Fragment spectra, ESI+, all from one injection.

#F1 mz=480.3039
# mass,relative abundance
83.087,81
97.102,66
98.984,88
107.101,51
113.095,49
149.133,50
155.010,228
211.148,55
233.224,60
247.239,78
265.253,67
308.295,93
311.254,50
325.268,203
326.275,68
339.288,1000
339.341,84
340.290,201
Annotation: Best ion formula, uncertain: C23H47NO7P+. Likely class: Glycerophospholipids. (p = 0.75). Retention 6.5 min.
Peak assignments: 339.288 C21H39O3+; 308.295 C20H38NO+; 265.253 C18H33O+; 247.239 C18H31+; 233.224 C17H29+; 155.010 C3H8O5P+; 149.133 C11H17+; 113.095 C7H13O+; 98.984 H4O4P+; 97.102 C7H13+; 83.087 C6H11+

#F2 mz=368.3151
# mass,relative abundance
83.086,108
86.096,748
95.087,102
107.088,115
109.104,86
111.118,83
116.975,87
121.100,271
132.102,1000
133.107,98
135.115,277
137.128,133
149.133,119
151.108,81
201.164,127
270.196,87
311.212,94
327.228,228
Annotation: C22H42NO3+; most likely C22H41NO3 as [M+H]+. No structure assigned. Likely class: Carboxylic acids and derivatives. (p = 0.84). Retention 8.0 min.
Peak assignments: 201.164 C15H21+; 149.133 C11H17+; 132.102 C6H14NO2+; 121.100 C9H13+; 111.118 C8H15+; 107.088 C8H11+; 95.087 C7H11+; 86.096 C5H12N+; 83.086 C6H11+

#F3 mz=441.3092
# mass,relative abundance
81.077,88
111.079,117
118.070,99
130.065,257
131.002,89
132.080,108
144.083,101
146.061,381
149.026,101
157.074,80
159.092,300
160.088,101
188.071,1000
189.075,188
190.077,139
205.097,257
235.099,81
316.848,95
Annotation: C27H41N2O3+; most likely C27H40N2O3 as [M+H]+. No structure assigned. Likely class: Carboxylic acids and derivatives. (p = 0.81). Retention 7.8 min.
Peak assignments: 205.097 C11H13N2O2+; 188.071 C11H10NO2+; 159.092 C10H11N2+; 146.061 C9H8NO+; 144.083 C10H10N+; 132.080 C9H10N+; 130.065 C9H8N+; 111.079 C7H11O+

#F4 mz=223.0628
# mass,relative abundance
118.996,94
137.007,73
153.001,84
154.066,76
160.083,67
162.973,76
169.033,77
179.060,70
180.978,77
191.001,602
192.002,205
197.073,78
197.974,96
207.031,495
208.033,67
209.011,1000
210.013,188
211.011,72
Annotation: Best ion formula, uncertain: C11H11O5+. May be an in-source fragment. Much of the strong signal is not assigned to this ion. Retention 9.2 min.

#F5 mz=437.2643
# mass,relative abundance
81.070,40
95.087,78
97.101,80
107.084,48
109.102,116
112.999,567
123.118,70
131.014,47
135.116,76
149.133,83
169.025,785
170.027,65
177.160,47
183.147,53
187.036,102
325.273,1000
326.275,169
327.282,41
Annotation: C21H42O7P+; most likely C21H41O7P as [M+H]+. No structure assigned. Likely class: Glycerophospholipids. (p = 0.75). Retention 7.1 min.
Peak assignments: 325.273 C20H37O3+; 187.036 C4H12O6P+; 169.025 C4H10O5P+; 149.133 C11H17+; 135.116 C10H15+; 123.118 C9H15+; 112.999 CH6O4P+; 109.102 C8H13+; 107.084 C8H11+; 97.101 C7H13+; 95.087 C7H11+; 81.070 C6H9+
Ranked candidates for C21H41O7P [M+H]+: CCCCCCCC=CCCCCCCCC(=O)OCC(O)COP(=O)(O)OC (in silico), p=16%; something else, p=84%

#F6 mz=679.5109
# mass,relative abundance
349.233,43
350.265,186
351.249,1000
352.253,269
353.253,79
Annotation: Best ion formula, uncertain: C38H72NaO8+. (p = 0.61). Retention 7.6 min.
Peak assignments: 351.249 C19H36NaO4+; 349.233 C19H34NaO4+

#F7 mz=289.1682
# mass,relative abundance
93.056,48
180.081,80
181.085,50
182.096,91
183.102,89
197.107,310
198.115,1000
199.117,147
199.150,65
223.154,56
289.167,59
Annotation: Tentatively DTPD, Cc1ccccc1Nc1ccc(Nc2ccccc2C)cc1 (C20H20N2, [M+H]+). Likely class: Benzene and substituted derivatives. (p = 0.64). Retention 7.4 min.
Peak assignments: 289.167 precursor; 197.107 C13H13N2+; 182.096 C13H12N+; 180.081 C13H10N+
Ranked candidates for C20H20N2 [M+H]+: DTPD, Cc1ccccc1Nc1ccc(Nc2ccccc2C)cc1, p=64%; 1-N,4-N-bis(4-methylphenyl)benzene-1,4-diamine, Cc1ccc(Nc2ccc(Nc3ccc(C)cc3)cc2)cc1, p=8%; 1-N,4-N-bis(3-methylphenyl)benzene-1,4-diamine, Cc1cccc(Nc2ccc(Nc3cccc(C)c3)cc2)c1, p=3%; something else, p=25%

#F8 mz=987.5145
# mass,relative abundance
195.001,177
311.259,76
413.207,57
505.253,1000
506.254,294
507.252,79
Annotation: Tentatively the lipid LPG 16:1 (C22H43O9P, [2M+Na]+). This ion alone may not settle the call. (p = 0.61). Retention 6.2 min.

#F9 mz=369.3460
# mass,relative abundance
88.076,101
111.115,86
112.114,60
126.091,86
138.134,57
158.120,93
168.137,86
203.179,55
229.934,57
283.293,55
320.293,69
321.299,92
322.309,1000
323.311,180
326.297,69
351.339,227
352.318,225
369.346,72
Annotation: Ion formula C22H45N2O2+; adduct and structure open. This scan alone may not settle the call. (p = 0.90). Retention 6.5 min.
Peak assignments: 369.346 precursor; 352.318 C22H42NO2+; 351.339 C22H43N2O+; 322.309 C21H40NO+; 320.293 C21H38NO+; 168.137 C10H18NO+; 158.120 C8H16NO2+; 126.091 C7H12NO+; 88.076 C4H10NO+

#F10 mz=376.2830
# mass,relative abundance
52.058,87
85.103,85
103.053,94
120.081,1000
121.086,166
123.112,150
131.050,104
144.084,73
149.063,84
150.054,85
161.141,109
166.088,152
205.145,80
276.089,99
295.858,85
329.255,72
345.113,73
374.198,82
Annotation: Tentatively N-Tetradecanoylphenylalanine, CCCCCCCCCCCCCC(=O)NC(Cc1ccccc1)C(=O)O or a related isomer (C23H37NO3, [M+H]+). Likely class: Carboxylic acids and derivatives. (p = 0.65). Retention 7.8 min.
Peak assignments: 166.088 C9H12NO2+; 150.054 C8H8NO2+; 131.050 C9H7O+; 120.081 C8H10N+; 103.053 C8H7+; 85.103 C6H13+
Ranked candidates for C23H37NO3 [M+H]+: N-Tetradecanoylphenylalanine, CCCCCCCCCCCCCC(=O)NC(Cc1ccccc1)C(=O)O, p=43%; something else, p=57%

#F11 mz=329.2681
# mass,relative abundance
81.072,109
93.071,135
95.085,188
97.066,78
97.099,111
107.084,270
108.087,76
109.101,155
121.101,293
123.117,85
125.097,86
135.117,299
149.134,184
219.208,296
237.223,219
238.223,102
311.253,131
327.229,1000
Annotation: Ion formula C19H37O4+; adduct and structure open. Likely class: Glycerolipids. (p = 0.98). Retention 7.5 min.
Peak assignments: 237.223 C16H29O+; 149.134 C11H17+; 135.117 C10H15+; 125.097 C8H13O+; 123.117 C9H15+; 121.101 C9H13+; 109.101 C8H13+; 107.084 C8H11+; 97.066 C6H9O+; 95.085 C7H11+; 93.071 C7H9+; 81.072 C6H9+

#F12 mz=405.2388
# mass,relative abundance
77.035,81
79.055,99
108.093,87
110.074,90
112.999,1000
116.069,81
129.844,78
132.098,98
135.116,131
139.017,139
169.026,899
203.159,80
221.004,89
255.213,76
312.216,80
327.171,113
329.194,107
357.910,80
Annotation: Best ion formula, uncertain: C20H38O6P+. This ion alone may not settle the call. (p = 0.57). Retention 6.6 min.
Peak assignments: 327.171 C17H28O4P+; 255.213 C19H27+; 169.026 C4H10O5P+; 135.116 C10H15+; 112.999 CH6O4P+; 79.055 C6H7+

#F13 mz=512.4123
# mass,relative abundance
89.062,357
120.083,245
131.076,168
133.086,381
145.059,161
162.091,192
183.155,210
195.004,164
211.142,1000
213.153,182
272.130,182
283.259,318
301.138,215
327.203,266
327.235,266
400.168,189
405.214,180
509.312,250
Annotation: Best ion formula, uncertain: C26H58NO8+. This scan alone may not settle the call. Much of the strong signal is not assigned to this ion. Retention 7.3 min.

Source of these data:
Source given for the study: environmental samples
Mass spectrometer: maXis
Preparation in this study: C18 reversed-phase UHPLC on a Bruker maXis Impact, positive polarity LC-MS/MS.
Material: bacterial isolate
Setting: cave
Dataset: Cave Bacteria Metabolic Profiling
